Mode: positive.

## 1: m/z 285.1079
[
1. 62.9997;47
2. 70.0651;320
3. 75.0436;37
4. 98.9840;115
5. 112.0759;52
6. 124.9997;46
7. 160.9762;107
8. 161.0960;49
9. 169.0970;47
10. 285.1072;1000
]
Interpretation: Tentative composition C12H17N2O6+. This ion alone may not settle the call. (p = 0.86). Elutes at 142 s.
Annotated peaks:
70.0651 C4H8N+
75.0436 C3H7O2+
112.0759 C6H10NO+
161.0960 C11H13O+
169.0970 C8H13N2O2+
285.1072 precursor

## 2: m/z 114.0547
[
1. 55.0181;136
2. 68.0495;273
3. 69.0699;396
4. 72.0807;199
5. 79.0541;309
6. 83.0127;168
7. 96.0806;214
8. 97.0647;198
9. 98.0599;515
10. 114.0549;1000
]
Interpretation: C5H8NO2+; most likely C5H7NO2 as [M+H]+. No structure assigned. Elutes at 143 s.

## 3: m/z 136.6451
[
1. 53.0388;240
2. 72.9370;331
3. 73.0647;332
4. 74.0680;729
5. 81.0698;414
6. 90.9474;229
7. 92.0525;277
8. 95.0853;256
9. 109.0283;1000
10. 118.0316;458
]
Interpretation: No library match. Formula: undetermined. Elutes at 144 s.

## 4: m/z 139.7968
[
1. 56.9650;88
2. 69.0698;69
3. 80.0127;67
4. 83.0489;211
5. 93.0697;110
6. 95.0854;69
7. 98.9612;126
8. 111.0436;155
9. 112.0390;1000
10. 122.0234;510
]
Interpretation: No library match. Formula: undetermined. Elutes at 144 s.

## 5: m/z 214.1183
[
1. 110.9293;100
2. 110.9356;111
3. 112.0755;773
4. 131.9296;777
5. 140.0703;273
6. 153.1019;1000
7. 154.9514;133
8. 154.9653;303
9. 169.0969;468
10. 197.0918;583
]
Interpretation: C9H16N3O3+; most likely C9H15N3O3 as [M+H]+. No structure assigned. (p = 0.78). Elutes at 145 s.
Annotated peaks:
112.0755 C6H10NO+
140.0703 C7H10NO2+
153.1019 C8H13N2O+
169.0969 C8H13N2O2+
197.0918 C9H13N2O3+

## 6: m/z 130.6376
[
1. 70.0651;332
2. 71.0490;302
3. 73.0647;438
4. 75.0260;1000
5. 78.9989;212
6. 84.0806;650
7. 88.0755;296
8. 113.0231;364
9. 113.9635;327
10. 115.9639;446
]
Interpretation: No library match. Formula: undetermined. Elutes at 146 s.

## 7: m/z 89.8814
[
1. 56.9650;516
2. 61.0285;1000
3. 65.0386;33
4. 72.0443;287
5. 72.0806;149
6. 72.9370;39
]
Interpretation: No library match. Formula: undetermined. Elutes at 146 s.

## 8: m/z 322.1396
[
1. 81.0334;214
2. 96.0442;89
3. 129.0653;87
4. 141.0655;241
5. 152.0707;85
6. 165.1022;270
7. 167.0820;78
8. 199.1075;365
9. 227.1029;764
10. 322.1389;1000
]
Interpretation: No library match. Tentative formulas, best first: C15H20N3O5+ (85% of fragment height). If right, neutral C15H19N3O5, [M+H]+. If C15H20N3O5+: main product ions: 227.1029 C10H15N2O4+, 199.1075 C9H15N2O3+, 167.0820 C8H11N2O2+, 165.1022 C9H13N2O+, 152.0707 C8H10NO2+, 141.0655 C6H9N2O2+, 129.0653 C5H9N2O2+, 96.0442 C5H6NO+, 81.0334 C5H5O+. Elutes at 146 s.

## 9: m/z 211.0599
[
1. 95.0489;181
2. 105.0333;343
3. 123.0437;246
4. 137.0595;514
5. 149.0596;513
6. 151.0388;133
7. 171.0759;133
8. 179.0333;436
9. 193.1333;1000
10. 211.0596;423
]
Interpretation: C10H11O5+; most likely C10H10O5 as [M+H]+. No structure assigned. (p = 0.84). Elutes at 149 s.
Possible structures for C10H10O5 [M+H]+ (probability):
Vanilpyruvic acid, COc1cc(CC(=O)C(=O)O)ccc1O 0.15
3-(4-hydroxy-3-methoxyphenyl)oxirane-2-carboxylic acid, COc1cc(C2OC2C(=O)O)ccc1O 0.05
none of these 0.80
Annotated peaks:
95.0489 C6H7O+
105.0333 C7H5O+
123.0437 C7H7O2+
137.0595 C8H9O2+
149.0596 C9H9O2+
151.0388 C8H7O3+
179.0333 C9H7O4+
211.0596 precursor

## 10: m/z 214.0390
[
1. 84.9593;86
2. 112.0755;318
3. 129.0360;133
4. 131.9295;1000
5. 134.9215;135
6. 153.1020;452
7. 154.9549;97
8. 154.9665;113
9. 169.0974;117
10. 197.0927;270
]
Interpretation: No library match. Formula: undetermined. Losses from the precursor: C3H9N to 154.9665. Elutes at 151 s.

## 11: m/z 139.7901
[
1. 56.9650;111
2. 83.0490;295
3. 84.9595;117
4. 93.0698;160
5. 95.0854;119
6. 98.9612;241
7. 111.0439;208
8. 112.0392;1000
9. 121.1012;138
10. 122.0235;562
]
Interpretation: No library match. Formula: undetermined. Elutes at 152 s.

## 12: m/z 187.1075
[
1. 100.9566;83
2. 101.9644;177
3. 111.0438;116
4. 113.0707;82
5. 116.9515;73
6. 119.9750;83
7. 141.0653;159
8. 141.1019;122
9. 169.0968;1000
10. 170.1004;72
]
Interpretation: C8H15N2O3+; most likely C8H14N2O3 as [M+H]+. No structure assigned. (p = 0.90). Elutes at 154 s.
Annotated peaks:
111.0438 C6H7O2+
113.0707 C5H9N2O+
141.0653 C6H9N2O2+
141.1019 C7H13N2O+
169.0968 C8H13N2O2+

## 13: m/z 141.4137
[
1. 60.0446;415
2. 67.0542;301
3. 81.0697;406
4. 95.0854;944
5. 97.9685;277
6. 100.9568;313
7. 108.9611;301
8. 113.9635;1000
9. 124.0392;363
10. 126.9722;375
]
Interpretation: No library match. Formula: undetermined. Elutes at 155 s.

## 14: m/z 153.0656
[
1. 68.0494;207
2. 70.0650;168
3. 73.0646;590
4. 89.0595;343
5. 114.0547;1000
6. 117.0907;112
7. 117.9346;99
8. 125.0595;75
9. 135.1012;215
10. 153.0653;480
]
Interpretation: Tentative composition C7H9N2O2+. (p = 0.86). Elutes at 158 s.
Annotated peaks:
68.0494 C4H6N+
70.0650 C4H8N+
114.0547 C5H8NO2+
153.0653 precursor

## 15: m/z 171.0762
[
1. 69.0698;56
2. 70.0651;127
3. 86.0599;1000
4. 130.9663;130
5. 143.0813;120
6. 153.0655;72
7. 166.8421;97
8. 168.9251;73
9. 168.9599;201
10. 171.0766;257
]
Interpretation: Tentative composition C7H11N2O3+. This ion alone may not settle the call. (p = 0.79). Elutes at 158 s.
Annotated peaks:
69.0698 C5H9+
70.0651 C4H8N+
86.0599 C4H8NO+
143.0813 C6H11N2O2+
153.0655 C7H9N2O2+
171.0766 precursor

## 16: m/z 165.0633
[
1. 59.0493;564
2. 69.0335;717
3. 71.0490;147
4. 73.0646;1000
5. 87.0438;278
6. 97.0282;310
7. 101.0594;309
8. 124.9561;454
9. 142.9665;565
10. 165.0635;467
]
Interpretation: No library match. Formula: undetermined. Fragments with one fitting formula: 87.0438 C4H7O2+, 59.0493 C3H7O+. Elutes at 159 s.

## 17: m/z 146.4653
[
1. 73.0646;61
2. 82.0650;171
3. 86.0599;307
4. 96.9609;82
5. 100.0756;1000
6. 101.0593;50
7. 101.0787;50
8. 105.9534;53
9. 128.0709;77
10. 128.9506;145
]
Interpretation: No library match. Formula: undetermined. Elutes at 160 s.

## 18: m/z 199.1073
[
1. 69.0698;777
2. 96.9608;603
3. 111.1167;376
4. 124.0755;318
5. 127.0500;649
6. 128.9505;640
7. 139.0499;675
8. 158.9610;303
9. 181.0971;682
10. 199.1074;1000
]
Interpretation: C9H15N2O3+; most likely C9H14N2O3 as [M+H]+. No structure assigned. (p = 0.83). Elutes at 161 s.
Annotated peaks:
69.0698 C5H9+
111.1167 C8H15+
124.0755 C7H10NO+
127.0500 C5H7N2O2+
139.0499 C6H7N2O2+
181.0971 C9H13N2O2+
199.1074 precursor

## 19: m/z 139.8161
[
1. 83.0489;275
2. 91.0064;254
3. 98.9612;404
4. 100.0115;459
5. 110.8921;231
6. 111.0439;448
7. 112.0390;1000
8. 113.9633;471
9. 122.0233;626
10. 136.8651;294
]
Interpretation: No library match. Formula: undetermined. Elutes at 163 s.

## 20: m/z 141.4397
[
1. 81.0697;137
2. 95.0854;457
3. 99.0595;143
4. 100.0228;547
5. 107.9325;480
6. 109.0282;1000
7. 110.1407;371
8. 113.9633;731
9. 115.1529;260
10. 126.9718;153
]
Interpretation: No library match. Formula: undetermined. Elutes at 163 s.

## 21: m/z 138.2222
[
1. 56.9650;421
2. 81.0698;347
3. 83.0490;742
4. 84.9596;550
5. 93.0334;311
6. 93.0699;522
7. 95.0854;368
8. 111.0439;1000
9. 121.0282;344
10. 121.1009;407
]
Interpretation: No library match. Formula: undetermined. Elutes at 164 s.

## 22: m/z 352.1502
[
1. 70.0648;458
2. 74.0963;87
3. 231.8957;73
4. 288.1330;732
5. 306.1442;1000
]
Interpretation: Tentative composition C16H22N3O6+. (p = 0.89). Elutes at 166 s.
Annotated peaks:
70.0648 C4H8N+
74.0963 C4H12N+
288.1330 C15H18N3O3+
306.1442 C15H20N3O4+

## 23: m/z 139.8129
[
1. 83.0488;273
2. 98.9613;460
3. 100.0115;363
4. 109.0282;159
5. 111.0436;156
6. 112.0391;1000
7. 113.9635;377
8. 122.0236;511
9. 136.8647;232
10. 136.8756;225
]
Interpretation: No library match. Formula: undetermined. Elutes at 167 s.

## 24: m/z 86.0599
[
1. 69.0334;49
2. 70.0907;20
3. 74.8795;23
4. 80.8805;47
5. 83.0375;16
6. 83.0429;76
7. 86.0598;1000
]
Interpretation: The ion is C4H8NO+. Elutes at 167 s.

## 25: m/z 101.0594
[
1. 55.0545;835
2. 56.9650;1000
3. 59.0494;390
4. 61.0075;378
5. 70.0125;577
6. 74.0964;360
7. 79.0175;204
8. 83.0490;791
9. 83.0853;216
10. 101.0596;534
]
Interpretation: C5H9O2+; most likely C5H8O2 as [M+H]+. No structure assigned. Elutes at 168 s.

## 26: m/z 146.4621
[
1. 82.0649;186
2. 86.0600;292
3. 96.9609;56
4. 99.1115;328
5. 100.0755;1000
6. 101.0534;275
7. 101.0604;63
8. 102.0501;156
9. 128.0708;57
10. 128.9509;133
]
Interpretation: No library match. Formula: undetermined. Elutes at 168 s.

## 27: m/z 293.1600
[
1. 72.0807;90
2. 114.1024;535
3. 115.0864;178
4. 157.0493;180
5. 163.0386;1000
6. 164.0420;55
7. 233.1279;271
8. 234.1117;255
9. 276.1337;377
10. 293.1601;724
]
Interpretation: [M+H]+ of C14H20N4O3; a weak lead is Caffeoylagmatine, NC(N)=NCCCCNC(=O)C=Cc1ccc(O)c(O)c1 or something close to it. Class: Cinnamic acids and derivatives. (p = 0.52). Elutes at 172 s.
Possible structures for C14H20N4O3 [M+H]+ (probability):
Caffeoylagmatine, NC(N)=NCCCCNC(=O)C=Cc1ccc(O)c(O)c1 0.39
none of these 0.61
Annotated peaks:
72.0807 C4H10N+
114.1024 C5H12N3+
115.0864 C5H11N2O+
163.0386 C9H7O3+
233.1279 C13H17N2O2+
234.1117 C13H16NO3+
276.1337 C14H18N3O3+
293.1601 precursor

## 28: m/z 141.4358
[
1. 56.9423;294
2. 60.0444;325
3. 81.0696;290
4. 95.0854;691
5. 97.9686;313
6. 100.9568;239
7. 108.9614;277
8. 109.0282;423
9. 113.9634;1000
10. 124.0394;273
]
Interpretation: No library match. Formula: undetermined. Elutes at 172 s.

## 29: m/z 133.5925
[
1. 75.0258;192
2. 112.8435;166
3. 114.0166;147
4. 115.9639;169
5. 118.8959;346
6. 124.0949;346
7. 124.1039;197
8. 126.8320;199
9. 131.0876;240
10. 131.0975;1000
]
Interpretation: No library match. Formula: undetermined. Elutes at 176 s.

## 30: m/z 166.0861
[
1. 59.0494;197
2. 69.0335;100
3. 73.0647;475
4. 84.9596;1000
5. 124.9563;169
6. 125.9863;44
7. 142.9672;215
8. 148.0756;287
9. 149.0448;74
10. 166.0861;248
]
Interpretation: C9H12NO2+; most likely C9H11NO2 as [M+H]+. No structure assigned. Much of the strong signal is not assigned to this ion. Elutes at 184 s.

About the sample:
Organisms in the study include: Aspergillaceae sp., Meruliaceae sp.
Mass spectrometer: Q Exactive Plus
Sample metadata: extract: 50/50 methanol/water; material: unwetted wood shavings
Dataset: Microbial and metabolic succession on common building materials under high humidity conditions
Keywords: metabolomics, built environment, wood
